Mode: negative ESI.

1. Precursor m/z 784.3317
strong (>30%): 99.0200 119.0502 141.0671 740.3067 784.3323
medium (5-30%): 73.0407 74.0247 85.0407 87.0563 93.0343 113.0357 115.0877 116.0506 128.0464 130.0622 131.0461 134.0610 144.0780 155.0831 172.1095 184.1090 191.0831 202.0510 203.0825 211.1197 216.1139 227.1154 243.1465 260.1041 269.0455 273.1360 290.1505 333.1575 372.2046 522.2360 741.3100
By mass alone: 144.0780 C5H10N3O2-, 141.0671 C6H9N2O2-, 116.0506 C8H6N-, 115.0877 C5H11N2O-, 113.0357 C4H5N2O2-, 99.0200 C3H3N2O2-, 93.0343 C6H5O-, 87.0563 C3H7N2O-, 85.0407 C3H5N2O-, 74.0247 C2H4NO2-, 73.0407 C2H5N2O-. Collision energy 27.5.

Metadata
Study organism: Glycine max
Instrument: Q Exactive
Dataset: Reference metabolome of Glycine max, several tissues, redundant spectra removed
